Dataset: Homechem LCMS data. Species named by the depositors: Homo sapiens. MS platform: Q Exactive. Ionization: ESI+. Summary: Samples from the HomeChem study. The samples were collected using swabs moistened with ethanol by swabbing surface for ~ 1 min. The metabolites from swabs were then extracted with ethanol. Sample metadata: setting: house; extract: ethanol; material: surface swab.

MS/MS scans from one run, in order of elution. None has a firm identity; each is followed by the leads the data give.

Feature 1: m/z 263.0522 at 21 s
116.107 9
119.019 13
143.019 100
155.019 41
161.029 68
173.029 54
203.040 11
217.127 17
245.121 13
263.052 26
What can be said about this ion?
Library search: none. Formula: undetermined.

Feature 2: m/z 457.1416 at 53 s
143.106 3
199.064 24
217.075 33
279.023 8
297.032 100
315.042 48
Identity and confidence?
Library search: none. Formula: undetermined.

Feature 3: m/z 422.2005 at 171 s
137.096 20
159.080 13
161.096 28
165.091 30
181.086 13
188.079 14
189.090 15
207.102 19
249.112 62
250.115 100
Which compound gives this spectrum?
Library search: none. Formula: undetermined.

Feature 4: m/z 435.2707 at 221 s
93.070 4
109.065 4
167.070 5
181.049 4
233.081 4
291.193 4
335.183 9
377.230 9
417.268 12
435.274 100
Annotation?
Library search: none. Formula: undetermined. Low-mass fragments fit 109.065 C7H9O+, 93.070 C7H9+.

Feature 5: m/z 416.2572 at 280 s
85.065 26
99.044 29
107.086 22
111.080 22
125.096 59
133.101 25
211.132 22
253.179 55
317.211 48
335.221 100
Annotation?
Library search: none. Formula: undetermined. Low-mass fragments fit 111.080 C7H11O+, 107.086 C8H11+, 99.044 C5H7O2+, 85.065 C5H9O+.

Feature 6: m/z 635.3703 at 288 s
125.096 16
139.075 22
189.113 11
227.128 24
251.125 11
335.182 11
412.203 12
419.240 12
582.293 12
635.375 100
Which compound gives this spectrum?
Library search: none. Formula: undetermined.

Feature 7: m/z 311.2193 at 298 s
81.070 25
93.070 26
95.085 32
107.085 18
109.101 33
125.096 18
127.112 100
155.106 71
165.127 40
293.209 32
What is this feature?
Ion formula probably C16H32NaO4+. The call may need more than this one scan. Estimated probability 0.56.
Fragment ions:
81.070 C6H9+
93.070 C7H9+
95.085 C7H11+
107.085 C8H11+
109.101 C8H13+
127.112 C8H15O+ (loss of C8H17NaO3)
155.106 C9H15O2+ (loss of C7H17NaO2)
165.127 C11H17O+ (loss of C5H15NaO3)
293.209 C16H30NaO3+ (loss of H2O)

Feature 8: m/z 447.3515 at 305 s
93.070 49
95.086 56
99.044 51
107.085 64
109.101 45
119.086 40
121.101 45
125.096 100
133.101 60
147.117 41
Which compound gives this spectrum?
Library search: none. Formula candidates: C25H51O4S+ (score 0.10, explains 100%). Low-mass fragments fit 147.117 C11H15+, 119.086 C9H11+, 109.101 C8H13+, 107.085 C8H11+, 99.044 C5H7O2+, 95.086 C7H11+, 93.070 C7H9+.

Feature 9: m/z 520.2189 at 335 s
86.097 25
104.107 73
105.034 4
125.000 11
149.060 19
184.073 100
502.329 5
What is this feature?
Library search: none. Formula: undetermined. Low-mass fragments fit 104.107 C5H14NO+, 86.097 C5H12N+.

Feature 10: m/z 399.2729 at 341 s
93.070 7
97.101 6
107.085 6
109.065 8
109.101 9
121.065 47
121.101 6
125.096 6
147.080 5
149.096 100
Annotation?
Ion formula probably C22H39O6+. Another ion of the same compound would help confirm this. Estimated probability 0.55.
Fragment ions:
93.070 C7H9+
97.101 C7H13+
107.085 C8H11+
109.065 C7H9O+
109.101 C8H13+
121.065 C8H9O+
147.080 C10H11O+
149.096 C10H13O+

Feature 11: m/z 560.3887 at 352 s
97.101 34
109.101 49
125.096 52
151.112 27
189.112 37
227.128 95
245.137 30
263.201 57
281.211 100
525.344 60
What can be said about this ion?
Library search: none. Formula: undetermined. Low-mass fragments fit 151.112 C10H15O+, 109.101 C8H13+, 97.101 C7H13+.

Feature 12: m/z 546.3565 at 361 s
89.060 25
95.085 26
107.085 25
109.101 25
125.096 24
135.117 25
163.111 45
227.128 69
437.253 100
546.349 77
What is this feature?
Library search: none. Formula candidates: C28H53NO7P+ (score 0.47, explains 100%). Low-mass fragments fit 135.117 C10H15+, 109.101 C8H13+, 107.085 C8H11+, 95.085 C7H11+, 89.060 C4H9O2+.

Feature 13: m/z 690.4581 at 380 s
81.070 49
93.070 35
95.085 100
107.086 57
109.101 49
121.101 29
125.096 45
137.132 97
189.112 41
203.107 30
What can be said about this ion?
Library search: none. Formula candidates: C39H64NO9+ (score 0.70, explains 92%). Assuming C39H64NO9+: fragment formulas: 203.107 C13H15O2+, 189.112 C9H17O4+, 137.132 C10H17+, 109.101 C8H13+, 107.086 C8H11+, 95.085 C7H11+, 93.070 C7H9+, 81.070 C6H9+.

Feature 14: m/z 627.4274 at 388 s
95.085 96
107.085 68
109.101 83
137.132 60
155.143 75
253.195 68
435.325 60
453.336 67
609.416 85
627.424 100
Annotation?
Ion formula probably C38H59O7+. Estimated probability 0.85.
Fragment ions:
95.085 C7H11+
107.085 C8H11+
109.101 C8H13+
137.132 C10H17+
155.143 C10H19O+
253.195 C19H25+
435.325 C30H43O2+ (loss of C8H16O5)
453.336 C30H45O3+ (loss of C8H14O4)
609.416 C38H57O6+ (loss of H2O)
627.424 C38H59O7+ precursor

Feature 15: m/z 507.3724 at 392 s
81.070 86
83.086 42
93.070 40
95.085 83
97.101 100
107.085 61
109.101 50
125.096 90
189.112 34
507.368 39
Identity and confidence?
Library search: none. Formula candidates: C27H55O6S+ (score 0.11, explains 100%). Low-mass fragments fit 109.101 C8H13+, 107.085 C8H11+, 97.101 C7H13+, 95.085 C7H11+, 93.070 C7H9+, 83.086 C6H11+, 81.070 C6H9+.

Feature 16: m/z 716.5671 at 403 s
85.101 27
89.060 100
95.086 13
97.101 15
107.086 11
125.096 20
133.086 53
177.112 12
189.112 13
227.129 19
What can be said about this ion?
Ion formula probably C40H78NO9+. The call may need more than this one scan. Estimated probability 0.71.
Fragment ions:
85.101 C6H13+
95.086 C7H11+
97.101 C7H13+
107.086 C8H11+
189.112 C9H17O4+

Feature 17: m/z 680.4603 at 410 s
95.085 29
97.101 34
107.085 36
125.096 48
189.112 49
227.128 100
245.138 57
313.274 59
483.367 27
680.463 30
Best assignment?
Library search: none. Formula: undetermined. Low-mass fragments fit 107.085 C8H11+, 97.101 C7H13+, 95.085 C7H11+.

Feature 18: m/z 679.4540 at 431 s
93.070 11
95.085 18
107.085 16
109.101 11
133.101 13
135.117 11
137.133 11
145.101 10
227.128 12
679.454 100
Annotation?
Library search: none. Formula candidates: C42H63O7+ (score 0.09, explains 91%). Low-mass fragments fit 137.133 C10H17+, 135.117 C10H15+, 109.101 C8H13+, 107.085 C8H11+, 95.085 C7H11+, 93.070 C7H9+.

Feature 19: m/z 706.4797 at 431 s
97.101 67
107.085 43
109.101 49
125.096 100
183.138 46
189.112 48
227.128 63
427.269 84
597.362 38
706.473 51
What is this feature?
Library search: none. Formula candidates: C40H69NO7P+ (score 0.50, explains 95%). Top candidate: [M+H]+ of C40H68NO7P. Assuming C40H69NO7P+: main product ions: 227.128 C12H19O4+, 189.112 C9H17O4+, 183.138 C11H19O2+, 109.101 C8H13+, 107.085 C8H11+, 97.101 C7H13+.

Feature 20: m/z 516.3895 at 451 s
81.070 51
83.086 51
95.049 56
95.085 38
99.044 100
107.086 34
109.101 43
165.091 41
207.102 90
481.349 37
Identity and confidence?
Likely formula C28H50O7 ([M+NH4]+, ion C28H54NO7+). Estimated probability 0.74.
Fragment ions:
81.070 C6H9+
83.086 C6H11+
95.049 C6H7O+
95.085 C7H11+
99.044 C5H7O2+
107.086 C8H11+
109.101 C8H13+
165.091 C10H13O2+
207.102 C12H15O3+
Structure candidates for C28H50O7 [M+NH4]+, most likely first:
CCCCCCCCCCCCCCCC(=O)OCC1OC2(O)C(C)(C)C2(O)C2(O)C(C)(C)C12O: 15%
other: 85%

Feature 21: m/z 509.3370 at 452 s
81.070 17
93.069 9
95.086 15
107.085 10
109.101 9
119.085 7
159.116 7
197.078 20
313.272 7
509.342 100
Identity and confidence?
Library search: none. Formula: undetermined. Low-mass fragments fit 159.116 C12H15+, 119.085 C9H11+, 109.101 C8H13+, 107.085 C8H11+, 95.086 C7H11+, 93.069 C7H9+, 81.070 C6H9+.

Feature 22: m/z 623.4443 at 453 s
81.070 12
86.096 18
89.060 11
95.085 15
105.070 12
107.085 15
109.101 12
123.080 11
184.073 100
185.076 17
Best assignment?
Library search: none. Formula: undetermined. Low-mass fragments fit 109.101 C8H13+, 107.085 C8H11+, 105.070 C8H9+, 95.085 C7H11+, 89.060 C4H9O2+, 86.096 C5H12N+, 81.070 C6H9+.

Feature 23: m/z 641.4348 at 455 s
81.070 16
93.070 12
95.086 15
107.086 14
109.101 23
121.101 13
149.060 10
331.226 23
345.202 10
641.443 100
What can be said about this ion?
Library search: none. Formula: undetermined. Low-mass fragments fit 109.101 C8H13+, 107.086 C8H11+, 95.086 C7H11+, 93.070 C7H9+, 81.070 C6H9+.

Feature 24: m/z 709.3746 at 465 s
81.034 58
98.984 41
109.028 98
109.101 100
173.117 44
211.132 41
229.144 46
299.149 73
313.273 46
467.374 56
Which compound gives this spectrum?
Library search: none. Formula: undetermined. Low-mass fragments fit 173.117 C9H17O3+, 109.101 C8H13+, 109.028 C6H5O2+, 81.034 C5H5O+.

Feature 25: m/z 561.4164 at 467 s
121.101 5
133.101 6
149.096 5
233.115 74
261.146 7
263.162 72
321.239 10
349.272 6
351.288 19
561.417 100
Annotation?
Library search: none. Formula: undetermined. Low-mass fragments fit 149.096 C10H13O+.

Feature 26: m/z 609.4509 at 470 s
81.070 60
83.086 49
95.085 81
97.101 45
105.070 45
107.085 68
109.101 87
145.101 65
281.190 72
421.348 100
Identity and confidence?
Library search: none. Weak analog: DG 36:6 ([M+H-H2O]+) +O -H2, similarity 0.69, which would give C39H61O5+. Formula candidates: C39H61O5+ (score 0.77, explains 96%). Top candidate: [M+H]+ of C39H60O5. Assuming C39H61O5+: fragment formulas: 421.348 C30H45O+, 281.190 C20H25O+, 109.101 C8H13+, 107.085 C8H11+, 105.070 C8H9+, 97.101 C7H13+, 95.085 C7H11+, 83.086 C6H11+, 81.070 C6H9+.

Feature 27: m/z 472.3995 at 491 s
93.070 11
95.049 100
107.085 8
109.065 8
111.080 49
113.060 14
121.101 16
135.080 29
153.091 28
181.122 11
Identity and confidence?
Ion formula probably C25H55NNaO5+. Another ion of the same compound would help confirm this. Estimated probability 0.59.
Fragment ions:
93.070 C7H9+
95.049 C6H7O+
107.085 C8H11+
109.065 C7H9O+
111.080 C7H11O+
113.060 C6H9O2+
153.091 C9H13O2+
181.122 C11H17O2+

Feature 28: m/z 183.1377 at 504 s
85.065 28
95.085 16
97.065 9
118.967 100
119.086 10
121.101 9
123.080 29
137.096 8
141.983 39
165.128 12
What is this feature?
Composition C11H19O2+; not identified further. Some main peaks are unassigned, so the spectrum may be mixed.

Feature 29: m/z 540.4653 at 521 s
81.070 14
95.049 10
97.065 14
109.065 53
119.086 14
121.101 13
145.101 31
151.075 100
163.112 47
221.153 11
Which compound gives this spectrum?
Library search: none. Formula: undetermined. Low-mass fragments fit 163.112 C11H15O+, 119.086 C9H11+, 109.065 C7H9O+, 97.065 C6H9O+, 81.070 C6H9+.

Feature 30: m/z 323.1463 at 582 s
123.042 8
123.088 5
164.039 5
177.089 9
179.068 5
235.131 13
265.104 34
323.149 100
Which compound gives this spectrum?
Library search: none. Formula candidates: C15H24NaO6+ (score 0.17, explains 79%). Mass differences fit C6H10O4 to 177.089.

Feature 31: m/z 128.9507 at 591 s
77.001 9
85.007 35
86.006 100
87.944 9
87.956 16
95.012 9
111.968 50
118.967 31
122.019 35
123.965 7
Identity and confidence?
Reads as inorganic or metal-containing ion. This scan alone may not settle the call. Estimated probability 0.78.
